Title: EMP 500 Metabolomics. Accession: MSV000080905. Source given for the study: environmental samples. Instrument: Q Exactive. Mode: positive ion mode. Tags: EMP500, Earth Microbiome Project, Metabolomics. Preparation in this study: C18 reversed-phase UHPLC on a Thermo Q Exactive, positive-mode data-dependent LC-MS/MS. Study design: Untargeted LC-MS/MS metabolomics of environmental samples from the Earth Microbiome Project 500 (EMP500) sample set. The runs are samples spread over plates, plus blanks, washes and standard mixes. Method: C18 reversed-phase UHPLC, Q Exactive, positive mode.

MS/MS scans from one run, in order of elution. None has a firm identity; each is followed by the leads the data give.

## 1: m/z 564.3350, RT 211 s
mz 55.055 intensity 2532 [C4H7+]; mz 59.050 intensity 3416 [C3H7O+]; mz 67.055 intensity 1904 [C5H7+]; mz 69.070 intensity 2069 [C5H9+]; mz 83.086 intensity 2925 [C6H11+]; mz 95.085 intensity 1985 [C7H11+]; mz 97.101 intensity 6177 [C7H13+]; mz 107.085 intensity 2659 [C8H11+]; mz 109.101 intensity 2625 [C8H13+]; mz 125.096 intensity 9761 [C8H13O+]; mz 143.070 intensity 3386 [C7H11O3+]; mz 143.107 intensity 1927 [C8H15O2+]; mz 189.112 intensity 7197 [C9H17O4+]; mz 227.128 intensity 10000 [C12H19O4+]; mz 229.143 intensity 2092 [C12H21O4+]; mz 245.138 intensity 7471 [C12H21O5+]; mz 341.195 intensity 2469 [C18H29O6+]; mz 359.205 intensity 2495 [C18H31O7+]; mz 369.226 intensity 2441 [C20H33O6+]; mz 371.243 intensity 3530 [C20H35O6+]; mz 387.243 intensity 2257; mz 415.231 intensity 2251 [C21H35O8+]
Interpretation: Tentative composition C27H50NO11+.

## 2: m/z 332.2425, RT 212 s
mz 71.086 intensity 1094 [C5H11+]; mz 81.070 intensity 1814 [C6H9+]; mz 93.070 intensity 869 [C7H9+]; mz 95.086 intensity 1962 [C7H11+]; mz 97.101 intensity 943 [C7H13+]; mz 99.044 intensity 936 [C5H7O2+]; mz 99.081 intensity 1229 [C6H11O+]; mz 107.085 intensity 985 [C8H11+]; mz 109.101 intensity 849 [C8H13+]; mz 121.101 intensity 1035 [C9H13+]; mz 123.080 intensity 2810 [C8H11O+]; mz 125.096 intensity 1752 [C8H13O+]; mz 141.091 intensity 1665 [C8H13O2+]; mz 149.060 intensity 4128 [C9H9O2+]; mz 153.091 intensity 1064 [C9H13O2+]; mz 169.086 intensity 1194 [C9H13O3+]; mz 174.149 intensity 1025 [C9H20NO2+]; mz 187.096 intensity 3345 [C9H15O4+]; mz 189.112 intensity 1140 [C9H17O4+]; mz 261.185 intensity 1147 [C17H25O2+ (loss of H9NO3)]; mz 279.195 intensity 10000 [C17H27O3+ (loss of 2 H2O + NH3)]; mz 280.198 intensity 844
Interpretation: Likely formula C17H30O5 ([M+NH4]+, ion C17H34NO5+). This scan alone may not settle the call. (p = 0.86)

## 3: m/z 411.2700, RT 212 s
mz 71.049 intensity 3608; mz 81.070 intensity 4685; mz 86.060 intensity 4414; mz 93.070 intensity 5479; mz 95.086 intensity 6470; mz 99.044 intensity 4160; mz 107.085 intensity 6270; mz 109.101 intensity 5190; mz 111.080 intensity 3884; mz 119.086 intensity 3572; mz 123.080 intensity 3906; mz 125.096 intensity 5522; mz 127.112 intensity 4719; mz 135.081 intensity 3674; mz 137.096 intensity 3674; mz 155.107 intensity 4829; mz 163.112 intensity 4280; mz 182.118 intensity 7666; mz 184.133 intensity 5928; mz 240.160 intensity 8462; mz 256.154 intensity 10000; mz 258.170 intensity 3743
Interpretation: Small ions: 163.112 C11H15O+, 155.107 C9H15O2+, 137.096 C9H13O+, 135.081 C9H11O+, 127.112 C8H15O+, 125.096 C8H13O+, 123.080 C8H11O+, 119.086 C9H11+, 111.080 C7H11O+, 109.101 C8H13+, 107.085 C8H11+, 99.044 C5H7O2+, 95.086 C7H11+, 93.070 C7H9+, 86.060 C4H8NO+, 81.070 C6H9+, 71.049 C4H7O+. No formula scored well. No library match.

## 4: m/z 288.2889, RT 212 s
mz 55.055 intensity 159 [C4H7+]; mz 57.070 intensity 864 [C4H9+]; mz 69.070 intensity 195 [C5H9+]; mz 70.065 intensity 390; mz 71.086 intensity 739 [C5H11+]; mz 81.070 intensity 278 [C6H9+]; mz 83.086 intensity 316 [C6H11+]; mz 85.101 intensity 401 [C6H13+]; mz 88.076 intensity 1066; mz 93.070 intensity 183 [C7H9+]; mz 95.049 intensity 167; mz 95.086 intensity 223 [C7H11+]; mz 99.081 intensity 131 [C6H11O+]; mz 106.086 intensity 2391; mz 109.065 intensity 154; mz 109.101 intensity 165 [C8H13+]; mz 116.071 intensity 560; mz 118.123 intensity 396; mz 123.080 intensity 141; mz 127.075 intensity 188; mz 169.122 intensity 138; mz 288.289 intensity 10000 [precursor]
Interpretation: Tentative composition C17H38NO2+. (p = 0.87)

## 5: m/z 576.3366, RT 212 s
mz 55.055 intensity 1705 [C4H7+]; mz 59.050 intensity 10000 [C3H7O+]; mz 71.049 intensity 4199 [C4H7O+]; mz 81.070 intensity 2354 [C6H9+]; mz 83.049 intensity 1920 [C5H7O+]; mz 83.086 intensity 2438 [C6H11+]; mz 93.070 intensity 1517 [C7H9+]; mz 95.085 intensity 2947 [C7H11+]; mz 97.101 intensity 2029 [C7H13+]; mz 99.044 intensity 2166 [C5H7O2+]; mz 107.086 intensity 1974 [C8H11+]; mz 111.080 intensity 2109 [C7H11O+]; mz 123.080 intensity 4885 [C8H11O+]; mz 125.096 intensity 4456 [C8H13O+]; mz 139.075 intensity 1654 [C8H11O2+]; mz 143.107 intensity 1506 [C8H15O2+]; mz 175.097 intensity 2327 [C8H15O4+]; mz 189.112 intensity 2225 [C9H17O4+]; mz 213.112 intensity 2573 [C11H17O4+]; mz 227.128 intensity 3496 [C12H19O4+]; mz 355.212 intensity 2400 [C19H31O6+]; mz 399.200 intensity 1475 [C20H31O8+]
Interpretation: Tentative composition C28H50NO11+. (p = 0.56)

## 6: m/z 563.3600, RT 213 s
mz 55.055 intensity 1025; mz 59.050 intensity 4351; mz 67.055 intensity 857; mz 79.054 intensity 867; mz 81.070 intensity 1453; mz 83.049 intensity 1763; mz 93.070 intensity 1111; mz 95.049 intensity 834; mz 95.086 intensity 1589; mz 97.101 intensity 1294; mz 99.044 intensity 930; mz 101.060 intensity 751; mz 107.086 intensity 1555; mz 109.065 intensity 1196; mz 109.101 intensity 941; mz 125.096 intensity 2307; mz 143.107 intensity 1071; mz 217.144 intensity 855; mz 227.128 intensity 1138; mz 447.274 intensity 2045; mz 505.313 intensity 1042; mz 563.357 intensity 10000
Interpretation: Small ions: 143.107 C8H15O2+, 125.096 C8H13O+, 109.101 C8H13+, 109.065 C7H9O+, 107.086 C8H11+, 101.060 C5H9O2+, 97.101 C7H13+, 95.086 C7H11+, 95.049 C6H7O+, 93.070 C7H9+, 83.049 C5H7O+, 81.070 C6H9+, 79.054 C6H7+, 67.055 C5H7+, 59.050 C3H7O+, 55.055 C4H7+. Candidate ion formulas, none certain: C32H51O8+, score 0.18. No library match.

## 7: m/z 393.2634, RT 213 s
mz 71.049 intensity 4187 [C4H7O+]; mz 81.070 intensity 5035 [C6H9+]; mz 85.065 intensity 4427 [C5H9O+]; mz 93.070 intensity 5674 [C7H9+]; mz 95.085 intensity 6291 [C7H11+]; mz 99.044 intensity 7443 [C5H7O2+]; mz 107.085 intensity 8589 [C8H11+]; mz 109.065 intensity 5864 [C7H9O+]; mz 109.101 intensity 4263 [C8H13+]; mz 121.101 intensity 4816 [C9H13+]; mz 123.080 intensity 6703 [C8H11O+]; mz 125.096 intensity 9133 [C8H13O+]; mz 127.112 intensity 5582 [C8H15O+]; mz 133.101 intensity 4440 [C10H13+]; mz 137.096 intensity 4684 [C9H13O+]; mz 145.101 intensity 4560 [C11H13+]; mz 149.023 intensity 6316 [C8H5O3+]; mz 149.096 intensity 4639 [C10H13O+]; mz 155.107 intensity 4320 [C9H15O2+]; mz 163.112 intensity 6133 [C11H15O+]; mz 240.160 intensity 6829; mz 393.264 intensity 10000 [precursor]
Interpretation: Ion formula C23H37O5+; adduct and structure open. This scan alone may not settle the call. (p = 0.96)

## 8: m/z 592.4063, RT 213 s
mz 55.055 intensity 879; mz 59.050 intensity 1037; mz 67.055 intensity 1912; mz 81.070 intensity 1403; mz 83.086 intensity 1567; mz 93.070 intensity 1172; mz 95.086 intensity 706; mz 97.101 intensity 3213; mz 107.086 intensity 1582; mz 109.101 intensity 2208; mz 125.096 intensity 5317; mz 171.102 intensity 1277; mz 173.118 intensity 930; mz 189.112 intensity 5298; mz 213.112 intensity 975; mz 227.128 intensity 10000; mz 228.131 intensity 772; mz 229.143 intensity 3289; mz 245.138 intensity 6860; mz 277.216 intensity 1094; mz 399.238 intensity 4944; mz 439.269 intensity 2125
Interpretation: Small ions: 173.118 C9H17O3+, 171.102 C9H15O3+, 125.096 C8H13O+, 109.101 C8H13+, 107.086 C8H11+, 97.101 C7H13+, 95.086 C7H11+, 93.070 C7H9+, 83.086 C6H11+, 81.070 C6H9+, 67.055 C5H7+, 59.050 C3H7O+, 55.055 C4H7+. No formula scored well. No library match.
